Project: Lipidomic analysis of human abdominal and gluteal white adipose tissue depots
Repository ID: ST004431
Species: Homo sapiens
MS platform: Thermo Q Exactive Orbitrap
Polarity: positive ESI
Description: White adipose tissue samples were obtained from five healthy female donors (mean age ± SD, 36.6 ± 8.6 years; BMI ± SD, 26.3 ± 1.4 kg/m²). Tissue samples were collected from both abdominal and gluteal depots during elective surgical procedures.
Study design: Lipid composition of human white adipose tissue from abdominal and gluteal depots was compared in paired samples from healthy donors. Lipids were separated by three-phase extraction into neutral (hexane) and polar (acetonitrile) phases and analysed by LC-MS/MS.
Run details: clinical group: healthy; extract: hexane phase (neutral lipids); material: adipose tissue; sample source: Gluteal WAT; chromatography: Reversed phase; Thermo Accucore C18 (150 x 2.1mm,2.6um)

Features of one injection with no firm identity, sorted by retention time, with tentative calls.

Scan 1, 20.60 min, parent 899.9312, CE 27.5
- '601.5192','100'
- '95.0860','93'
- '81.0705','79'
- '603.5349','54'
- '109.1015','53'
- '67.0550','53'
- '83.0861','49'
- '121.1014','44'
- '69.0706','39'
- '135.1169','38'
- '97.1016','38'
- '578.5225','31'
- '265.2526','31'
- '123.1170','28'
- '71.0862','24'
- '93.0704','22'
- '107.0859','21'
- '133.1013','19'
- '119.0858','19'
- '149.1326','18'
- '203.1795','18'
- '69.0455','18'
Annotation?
Fragments with one fitting formula: 133.1013 C10H13+, 119.0858 C9H11+, 109.1015 C8H13+, 107.0859 C8H11+, 97.1016 C7H13+, 95.0860 C7H11+, 93.0704 C7H9+, 83.0861 C6H11+, 81.0705 C6H9+, 71.0862 C5H11+, 69.0706 C5H9+, 69.0455 C3H5N2+, 67.0550 C5H7+. Formula: undetermined. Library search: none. The spectrum may be mixed.

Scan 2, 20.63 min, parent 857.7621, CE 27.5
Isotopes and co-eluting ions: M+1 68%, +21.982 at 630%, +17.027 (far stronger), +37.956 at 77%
- '95.0860','100' <C7H11+>
- '81.0705','79' <C6H9+>
- '109.1016','64' <C8H13+>
- '83.0861','55' <C6H11+>
- '601.5195','50' <C39H69O4+>
- '71.0862','47' <C5H11+>
- '67.0550','43' <C5H7+>
- '97.1017','42' <C7H13+>
- '313.2737','37'
- '545.4933','35' <C36H65O3+>
- '69.0706','35' <C5H9+>
- '123.1171','35'
- '527.4828','35' <C36H63O2+>
- '85.1018','32' <C6H13+>
- '121.1015','30'
- '857.7591','27' <C55H101O6+ precursor>
- '135.1170','26'
- '137.1326','17' <C10H17+>
- '111.1172','17' <C8H15+>
- '149.1326','16'
- '575.5040','15' <C37H67O4+>
- '93.0704','14' <C7H9+>
Identity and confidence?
C55H101O6+; most likely C55H100O6 as [M+H]+. No structure assigned.

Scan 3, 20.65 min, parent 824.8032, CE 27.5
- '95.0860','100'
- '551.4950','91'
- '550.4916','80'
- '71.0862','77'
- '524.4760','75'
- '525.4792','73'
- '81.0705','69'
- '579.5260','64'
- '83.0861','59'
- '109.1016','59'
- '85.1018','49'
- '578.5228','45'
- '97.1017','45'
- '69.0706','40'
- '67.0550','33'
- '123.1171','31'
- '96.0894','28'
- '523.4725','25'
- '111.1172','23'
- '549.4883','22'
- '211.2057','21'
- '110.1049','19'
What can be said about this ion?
Fragments with one fitting formula: 111.1172 C8H15+, 109.1016 C8H13+, 97.1017 C7H13+, 95.0860 C7H11+, 85.1018 C6H13+, 83.0861 C6H11+, 81.0705 C6H9+, 71.0862 C5H11+, 69.0706 C5H9+, 67.0550 C5H7+. Formula: undetermined. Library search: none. The spectrum may be mixed.

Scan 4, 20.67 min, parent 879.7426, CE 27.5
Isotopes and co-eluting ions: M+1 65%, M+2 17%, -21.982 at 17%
- '879.7418','100' <C55H100NaO6+ precursor>
- '623.5011','16'
- '597.4857','15'
- '599.5012','12'
- '575.5038','12' <C35H68NaO4+>
- '577.5189','12' <C35H70NaO4+>
- '95.0860','11' <C7H11+>
- '601.5192','11' <C37H70NaO4+>
- '81.0705','9' <C6H9+>
- '109.1015','7' <C8H13+>
- '83.0861','6' <C6H11+>
- '67.0550','5' <C5H7+>
- '69.0706','5' <C5H9+>
- '123.1171','4'
- '97.1016','4' <C7H13+>
- '71.0862','4' <C5H11+>
- '135.1170','3'
- '121.1014','3'
- '85.1017','3' <C6H13+>
- '265.2533','3' <C18H33O+>
- '579.5185','2'
- '580.5271','2'
Annotation?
Ion formula C55H100NaO6+; adduct and structure open. Class: Glycerolipids.

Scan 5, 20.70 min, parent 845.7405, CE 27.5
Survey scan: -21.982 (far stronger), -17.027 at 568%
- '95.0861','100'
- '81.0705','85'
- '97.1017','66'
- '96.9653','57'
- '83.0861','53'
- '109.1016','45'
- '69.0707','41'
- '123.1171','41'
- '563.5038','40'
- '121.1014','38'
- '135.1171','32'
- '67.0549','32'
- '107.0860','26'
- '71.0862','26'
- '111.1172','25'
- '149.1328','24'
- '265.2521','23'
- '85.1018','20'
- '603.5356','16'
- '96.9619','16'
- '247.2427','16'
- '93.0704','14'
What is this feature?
Fragments with one fitting formula: 111.1172 C8H15+, 109.1016 C8H13+, 107.0860 C8H11+, 97.1017 C7H13+, 95.0861 C7H11+, 93.0704 C7H9+, 85.1018 C6H13+, 83.0861 C6H11+, 81.0705 C6H9+, 71.0862 C5H11+, 69.0707 C5H9+, 67.0549 C5H7+. Formula: undetermined. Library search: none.

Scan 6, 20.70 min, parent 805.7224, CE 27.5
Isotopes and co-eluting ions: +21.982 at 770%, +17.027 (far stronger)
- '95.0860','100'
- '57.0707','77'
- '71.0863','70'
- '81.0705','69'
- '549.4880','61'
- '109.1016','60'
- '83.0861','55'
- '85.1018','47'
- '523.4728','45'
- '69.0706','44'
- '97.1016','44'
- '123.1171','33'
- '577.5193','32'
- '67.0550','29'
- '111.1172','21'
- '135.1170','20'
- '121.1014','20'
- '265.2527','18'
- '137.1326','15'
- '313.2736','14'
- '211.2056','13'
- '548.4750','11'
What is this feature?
Fragments with one fitting formula: 137.1326 C10H17+, 111.1172 C8H15+, 109.1016 C8H13+, 97.1016 C7H13+, 95.0860 C7H11+, 85.1018 C6H13+, 83.0861 C6H11+, 81.0705 C6H9+, 71.0863 C5H11+, 69.0706 C5H9+, 67.0550 C5H7+. Formula: undetermined. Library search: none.

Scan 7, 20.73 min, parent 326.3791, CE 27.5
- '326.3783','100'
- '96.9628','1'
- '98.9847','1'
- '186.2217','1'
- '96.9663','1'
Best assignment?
Tentative composition C22H48N+.

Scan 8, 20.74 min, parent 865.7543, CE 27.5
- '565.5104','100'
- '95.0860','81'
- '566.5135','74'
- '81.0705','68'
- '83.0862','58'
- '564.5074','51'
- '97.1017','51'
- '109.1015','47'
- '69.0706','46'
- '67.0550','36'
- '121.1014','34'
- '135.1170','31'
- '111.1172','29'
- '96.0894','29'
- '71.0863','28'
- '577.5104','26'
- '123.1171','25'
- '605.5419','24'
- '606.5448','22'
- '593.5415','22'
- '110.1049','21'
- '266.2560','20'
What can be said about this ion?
Fragments with one fitting formula: 111.1172 C8H15+, 109.1015 C8H13+, 97.1017 C7H13+, 95.0860 C7H11+, 83.0862 C6H11+, 81.0705 C6H9+, 71.0863 C5H11+, 69.0706 C5H9+, 67.0550 C5H7+. Formula: undetermined. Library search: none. The spectrum may be mixed.
